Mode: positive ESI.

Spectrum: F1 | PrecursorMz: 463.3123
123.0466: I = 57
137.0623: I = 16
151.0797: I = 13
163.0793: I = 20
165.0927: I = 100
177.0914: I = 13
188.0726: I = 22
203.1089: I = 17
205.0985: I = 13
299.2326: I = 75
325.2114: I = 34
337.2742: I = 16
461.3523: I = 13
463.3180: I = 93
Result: No confident formula. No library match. It comes off at 8.5 min.

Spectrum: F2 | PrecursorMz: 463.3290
95.0918: I = 10
149.0961: I = 8 <C10H13O+>
151.0809: I = 11
165.0919: I = 100 <C10H13O2+>
166.1038: I = 10
177.0901: I = 19 <C11H13O2+>
178.0922: I = 7
179.1115: I = 8
189.0893: I = 11
203.1089: I = 10
204.1096: I = 12
205.1223: I = 10 <C13H17O2+>
243.1745: I = 8 <C17H23O+>
395.2931: I = 7 <C27H39O2+ (loss of C3H4N2)>
Result: Ion formula probably C30H43N2O2+. Confidence 0.55. It comes off at 8.5 min.

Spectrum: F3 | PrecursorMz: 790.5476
89.0670: I = 7
133.0872: I = 13
147.1044: I = 8
159.1383: I = 8 <C9H19O2+>
161.1186: I = 14 <C8H17O3+>
177.1137: I = 13
184.0747: I = 100
189.1496: I = 9 <C10H21O3+>
191.1288: I = 12 <C9H19O4+>
203.1615: I = 5
213.1098: I = 8
239.1446: I = 7 <C17H19O+>
285.1650: I = 6 <C22H21+>
605.5452: I = 6
Result: Likely formula C42H80NO10P ([M+H]+, ion C42H81NO10P+). Class: Glycerophospholipids. A better scan would help confirm this. Confidence 0.80. It comes off at 8.6 min.

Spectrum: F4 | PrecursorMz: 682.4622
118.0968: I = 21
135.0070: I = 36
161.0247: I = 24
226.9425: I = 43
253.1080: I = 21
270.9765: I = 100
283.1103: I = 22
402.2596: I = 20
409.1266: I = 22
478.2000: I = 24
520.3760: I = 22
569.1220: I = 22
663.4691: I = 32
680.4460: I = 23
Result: Low-mass fragments fit 118.0968 C4H12N3O+. No confident formula. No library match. It comes off at 12.6 min.

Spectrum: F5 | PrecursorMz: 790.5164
89.0664: I = 10
129.0943: I = 9
177.1124: I = 19
184.0735: I = 100 <C5H15NO4P+>
243.1549: I = 18
301.1631: I = 11 <C15H25O6+>
315.8741: I = 8
415.4585: I = 9
603.5284: I = 22
605.5471: I = 54
606.5581: I = 20
787.5880: I = 11
787.6696: I = 9
788.6147: I = 9
Result: Ion formula probably C41H77NO11P+. Confidence 0.61. It comes off at 13.2 min.

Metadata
Source: Mus musculus
MS platform: maXis 4G
Study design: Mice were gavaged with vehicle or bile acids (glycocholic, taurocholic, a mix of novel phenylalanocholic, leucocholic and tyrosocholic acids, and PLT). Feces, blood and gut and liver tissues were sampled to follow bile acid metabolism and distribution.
Sample: treatment: glycocholic acid gavage; material: feces; time: time point 1; extract: methanol-water (7:3)
Dataset: Bile acids gavage experiment
Accession: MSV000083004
